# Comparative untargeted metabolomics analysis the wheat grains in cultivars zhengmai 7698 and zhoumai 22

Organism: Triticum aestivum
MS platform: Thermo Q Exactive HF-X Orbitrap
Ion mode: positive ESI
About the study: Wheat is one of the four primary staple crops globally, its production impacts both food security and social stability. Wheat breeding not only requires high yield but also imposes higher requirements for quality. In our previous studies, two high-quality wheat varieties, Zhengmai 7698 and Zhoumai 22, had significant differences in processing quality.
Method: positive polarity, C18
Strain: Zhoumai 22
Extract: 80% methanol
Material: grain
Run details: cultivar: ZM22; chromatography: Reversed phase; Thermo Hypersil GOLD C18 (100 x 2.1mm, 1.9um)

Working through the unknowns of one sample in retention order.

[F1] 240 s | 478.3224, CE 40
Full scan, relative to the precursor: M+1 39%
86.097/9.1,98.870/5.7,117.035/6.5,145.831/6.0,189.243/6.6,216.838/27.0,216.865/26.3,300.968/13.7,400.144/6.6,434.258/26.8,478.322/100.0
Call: Ion formula probably C33H40N3+. This scan alone may not settle the call.

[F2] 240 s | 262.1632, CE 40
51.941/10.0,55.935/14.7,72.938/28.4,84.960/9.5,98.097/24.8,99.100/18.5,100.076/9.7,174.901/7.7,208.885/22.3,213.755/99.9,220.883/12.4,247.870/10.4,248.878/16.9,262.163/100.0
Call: By mass alone: 100.076 C5H10NO+, 98.097 C6H12N+. Formula: undetermined. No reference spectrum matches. The spectrum may be mixed.

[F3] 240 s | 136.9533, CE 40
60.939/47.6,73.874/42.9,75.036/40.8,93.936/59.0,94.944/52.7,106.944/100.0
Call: Reads as inorganic or metal-containing ion. This scan alone may not settle the call. The spectrum may be mixed.

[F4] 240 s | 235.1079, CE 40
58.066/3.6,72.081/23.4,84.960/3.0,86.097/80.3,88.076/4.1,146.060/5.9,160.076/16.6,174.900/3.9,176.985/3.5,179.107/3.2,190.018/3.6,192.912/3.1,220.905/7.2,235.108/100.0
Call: Likely formula C12H14N2O3 ([M+H]+, ion C12H15N2O3+). The spectrum may be mixed.

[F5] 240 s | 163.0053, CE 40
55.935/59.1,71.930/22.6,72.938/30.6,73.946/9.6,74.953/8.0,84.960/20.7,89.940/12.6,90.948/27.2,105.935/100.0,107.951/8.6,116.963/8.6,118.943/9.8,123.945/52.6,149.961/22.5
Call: Reads as inorganic or metal-containing ion. The spectrum may be mixed.

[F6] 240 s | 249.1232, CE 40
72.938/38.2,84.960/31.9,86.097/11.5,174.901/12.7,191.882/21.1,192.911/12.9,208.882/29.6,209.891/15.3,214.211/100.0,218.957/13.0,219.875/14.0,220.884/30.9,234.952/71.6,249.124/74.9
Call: Reads as inorganic or metal-containing ion. The spectrum may be mixed.

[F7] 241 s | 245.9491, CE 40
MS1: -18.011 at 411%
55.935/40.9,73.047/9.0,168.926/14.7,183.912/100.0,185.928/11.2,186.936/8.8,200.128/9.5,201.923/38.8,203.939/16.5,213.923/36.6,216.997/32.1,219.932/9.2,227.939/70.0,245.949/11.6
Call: Reads as inorganic or metal-containing ion.

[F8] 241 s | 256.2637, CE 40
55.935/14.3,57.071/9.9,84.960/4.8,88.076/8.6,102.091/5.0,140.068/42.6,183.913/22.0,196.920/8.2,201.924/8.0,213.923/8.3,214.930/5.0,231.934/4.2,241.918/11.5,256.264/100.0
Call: Likely formula C16H33NO ([M+H]+, ion C16H34NO+). The spectrum may be mixed.

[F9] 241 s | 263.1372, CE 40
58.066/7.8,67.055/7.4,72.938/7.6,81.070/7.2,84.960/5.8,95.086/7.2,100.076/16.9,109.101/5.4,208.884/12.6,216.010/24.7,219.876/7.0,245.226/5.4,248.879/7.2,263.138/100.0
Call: By mass alone: 109.101 C8H13+, 100.076 C5H10NO+, 95.086 C7H11+, 81.070 C6H9+, 67.055 C5H7+, 58.066 C3H8N+. Formula: undetermined. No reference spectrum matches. The spectrum may be mixed.

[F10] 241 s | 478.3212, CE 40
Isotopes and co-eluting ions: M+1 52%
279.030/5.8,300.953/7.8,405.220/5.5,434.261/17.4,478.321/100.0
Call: Ion formula probably C33H40N3+.

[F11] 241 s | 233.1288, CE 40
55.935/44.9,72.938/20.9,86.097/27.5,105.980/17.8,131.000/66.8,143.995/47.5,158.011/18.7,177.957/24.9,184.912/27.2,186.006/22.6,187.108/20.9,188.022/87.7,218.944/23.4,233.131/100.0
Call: By mass alone: 86.097 C5H12N+. Commonly read as 86.097 (leucine or isoleucine immonium), though other structures fit. Formula: undetermined. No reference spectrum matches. The spectrum may be mixed.

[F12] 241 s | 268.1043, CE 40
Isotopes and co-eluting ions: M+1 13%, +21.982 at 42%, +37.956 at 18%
55.935/5.1,72.938/2.0,136.062/100.0 "C5H6N5+",137.046/11.1 "C5H5N4O+",152.057/26.9 "C5H6N5O+",180.889/4.9,183.912/3.4,197.890/8.2,201.922/1.6,212.903/1.5,219.015/9.7,235.871/1.5,253.881/13.1,268.105/13.1 "C10H14N5O4+ (precursor)"
Call: Tentatively Adenosine, Nc1ncnc2c1ncn2C1OC(CO)C(O)C1O or a related isomer (C10H13N5O4, [M+H]+). Class: Purine nucleosides.
Ranked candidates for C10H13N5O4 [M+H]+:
- Adenosine, Nc1ncnc2c1ncn2C1OC(CO)C(O)C1O, p=0.35
- 2-(6-aminopurin-9-yl)oxane-3,4,5-triol, Nc1ncnc2c1ncn2C1OCC(O)C(O)C1O, p=0.03
- none of these, p=0.62

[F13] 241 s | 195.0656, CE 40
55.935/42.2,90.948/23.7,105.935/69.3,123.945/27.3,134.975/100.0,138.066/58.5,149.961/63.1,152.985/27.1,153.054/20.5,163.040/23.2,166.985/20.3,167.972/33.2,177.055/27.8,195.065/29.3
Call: Ion formula probably C10H11O4+. Another ion of the same compound would help confirm this. Much of the strong signal is not assigned to this ion. The spectrum may be mixed.

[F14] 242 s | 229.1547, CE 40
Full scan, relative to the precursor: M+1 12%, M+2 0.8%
58.066/2.9 "C3H8N+",59.074/0.5,60.082/3.3 "C3H10N+ protonated trimethylamine",70.066/15.4 "C4H8N+ pyrrolinium (proline/pyrrolidine immonium)",114.055/2.5 "C5H8NO2+",114.092/1.0 "C6H12NO+",124.076/2.4 "C7H10NO+",142.086/23.3 "C7H12NO2+",170.082/1.3 "C8H12NO3+",215.164/1.1,215.191/0.6,229.154/100.0 "C11H21N2O3+ (precursor)"
Call: Likely Tmap, CC(C(=O)N1CCCC1C(=O)[O-])[N+](C)(C)C (C11H21N2O3, [M]+). Class: Carboxylic acids and derivatives.
Ranked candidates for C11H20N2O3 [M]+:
- Tmap, CC(C(=O)N1CCCC1C(=O)[O-])[N+](C)(C)C, p=0.70
- none of these, p=0.30

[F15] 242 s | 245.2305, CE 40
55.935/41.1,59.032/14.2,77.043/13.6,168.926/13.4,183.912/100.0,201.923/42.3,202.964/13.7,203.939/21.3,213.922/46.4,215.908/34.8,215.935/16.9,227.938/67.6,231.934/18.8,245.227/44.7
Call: Formula: undetermined. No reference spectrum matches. The spectrum may be mixed.

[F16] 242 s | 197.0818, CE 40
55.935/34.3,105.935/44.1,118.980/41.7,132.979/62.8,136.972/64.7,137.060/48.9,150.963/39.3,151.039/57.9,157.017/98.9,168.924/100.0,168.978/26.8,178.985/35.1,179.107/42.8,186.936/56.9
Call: Formula: undetermined. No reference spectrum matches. The spectrum may be mixed.

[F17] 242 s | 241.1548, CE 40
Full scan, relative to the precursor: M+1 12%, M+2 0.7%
55.935/1.6,58.066/8.9 "C3H8N+",70.066/1.4 "C4H8N+",84.081/4.6 "C5H10N+",98.097/0.8 "C6H12N+",128.107/2.8 "C7H14NO+",144.102/0.8 "C7H14NO2+",183.912/5.3,196.097/4.5 "C10H14NO3+",196.920/0.9,201.923/2.6,216.204/1.1,227.938/2.0,241.154/100.0 "C12H21N2O3+ (precursor)"
Call: Ion formula probably C12H21N2O3+.
Ranked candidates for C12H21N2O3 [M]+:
- N,N-dimethyl-prolyl-proline, C[N+]1(C)CCCC1C(=O)N1CCCC1C(=O)O, p=0.41
- none of these, p=0.59

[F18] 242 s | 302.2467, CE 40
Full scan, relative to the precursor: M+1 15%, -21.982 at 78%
55.055/8.4 "C4H7+",124.039/4.6,164.107/12.6 "C10H14NO+",220.170/6.0 "C14H22NO+",271.846/5.4,302.247/100.0 "C20H32NO+ (precursor)"
Call: Ion formula probably C20H32NO+. This scan alone may not settle the call.
Ranked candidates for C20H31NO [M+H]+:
- 3-(4-tert-butylphenyl)-N-cyclohexyl-N-methylpropanamide, CN(C(=O)CCc1ccc(C(C)(C)C)cc1)C1CCCCC1, p=0.09
- 7-cyclohexyliminodispiro[5.1.58.16]tetradecan-14-one, O=C1C2(CCCCC2)C(=NC2CCCCC2)C12CCCCC2, p=0.04
- CCc1cc(C(C)(C)C)cc(C=NC2CCCCC2)c1OC, p=0.03
- none of these, p=0.84

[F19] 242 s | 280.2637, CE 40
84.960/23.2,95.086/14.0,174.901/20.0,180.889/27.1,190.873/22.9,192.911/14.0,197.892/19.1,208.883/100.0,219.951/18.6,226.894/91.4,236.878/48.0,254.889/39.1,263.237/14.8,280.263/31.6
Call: By mass alone: 95.086 C7H11+. Formula: undetermined. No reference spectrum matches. The spectrum may be mixed.

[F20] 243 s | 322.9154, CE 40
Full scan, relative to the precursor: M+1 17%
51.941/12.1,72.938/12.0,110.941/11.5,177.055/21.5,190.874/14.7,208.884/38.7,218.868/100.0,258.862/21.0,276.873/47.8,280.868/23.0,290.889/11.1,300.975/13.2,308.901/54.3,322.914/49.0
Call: Reads as inorganic or metal-containing ion.

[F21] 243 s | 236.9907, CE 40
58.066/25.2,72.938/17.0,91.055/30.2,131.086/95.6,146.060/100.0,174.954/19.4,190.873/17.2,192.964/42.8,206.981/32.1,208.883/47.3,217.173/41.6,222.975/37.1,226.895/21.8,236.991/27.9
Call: Precursor loses CH2O to 206.981. Formula: undetermined. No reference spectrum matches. The spectrum may be mixed.

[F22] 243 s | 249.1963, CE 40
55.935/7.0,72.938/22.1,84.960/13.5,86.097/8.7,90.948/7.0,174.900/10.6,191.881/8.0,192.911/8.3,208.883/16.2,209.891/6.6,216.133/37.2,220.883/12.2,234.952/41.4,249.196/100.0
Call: Reads as inorganic or metal-containing ion. The spectrum may be mixed.

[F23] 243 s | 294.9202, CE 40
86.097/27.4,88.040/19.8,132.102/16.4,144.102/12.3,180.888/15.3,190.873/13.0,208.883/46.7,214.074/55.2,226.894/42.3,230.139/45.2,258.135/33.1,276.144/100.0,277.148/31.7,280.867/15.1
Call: Reads as inorganic or metal-containing ion. This scan alone may not settle the call. The spectrum may be mixed.

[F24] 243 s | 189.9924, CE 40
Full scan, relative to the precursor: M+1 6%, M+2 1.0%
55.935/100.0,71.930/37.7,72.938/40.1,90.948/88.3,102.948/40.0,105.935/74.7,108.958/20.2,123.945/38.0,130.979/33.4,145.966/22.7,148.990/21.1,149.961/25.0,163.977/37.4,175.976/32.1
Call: Reads as inorganic or metal-containing ion.

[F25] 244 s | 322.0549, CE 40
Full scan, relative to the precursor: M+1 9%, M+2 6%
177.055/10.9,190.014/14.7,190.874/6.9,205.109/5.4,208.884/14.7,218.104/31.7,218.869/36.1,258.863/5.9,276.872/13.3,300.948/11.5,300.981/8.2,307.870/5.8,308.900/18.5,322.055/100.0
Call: Composition C10H13KN5O5+; not identified further. Another ion of the same compound would help confirm this.

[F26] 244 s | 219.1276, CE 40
72.081/87.6 "C4H10N+",73.065/22.9 "C4H9O+",118.032/15.4 "C4H8NOS+",118.943/16.4,130.979/16.4,148.076/35.6,158.974/13.3,159.095/52.5 "C7H15N2S+",159.976/14.6,160.079/100.0 "C7H14NOS+",176.984/13.8,177.957/13.6,213.967/43.4,219.131/39.8
Call: Ion formula probably C8H19N4OS+. The call may need more than this one scan. The spectrum may be mixed.

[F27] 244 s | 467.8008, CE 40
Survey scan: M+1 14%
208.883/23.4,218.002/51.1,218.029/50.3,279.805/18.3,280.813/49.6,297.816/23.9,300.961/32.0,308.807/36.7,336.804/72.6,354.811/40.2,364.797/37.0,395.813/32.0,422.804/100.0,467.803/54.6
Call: Reads as inorganic or metal-containing ion.

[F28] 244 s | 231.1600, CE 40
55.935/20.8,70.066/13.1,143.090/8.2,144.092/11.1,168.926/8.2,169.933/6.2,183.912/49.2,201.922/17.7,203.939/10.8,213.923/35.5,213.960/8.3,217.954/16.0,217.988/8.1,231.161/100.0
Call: By mass alone: 70.066 C4H8N+. Commonly read as 70.066 (proline immonium), though other structures fit. Formula: undetermined. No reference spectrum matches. The spectrum may be mixed.

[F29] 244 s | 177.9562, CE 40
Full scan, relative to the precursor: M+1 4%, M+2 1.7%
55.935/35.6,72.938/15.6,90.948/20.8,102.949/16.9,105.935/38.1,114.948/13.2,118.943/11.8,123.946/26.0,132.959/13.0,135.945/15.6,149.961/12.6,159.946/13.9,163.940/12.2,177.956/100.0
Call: Reads as inorganic or metal-containing ion.
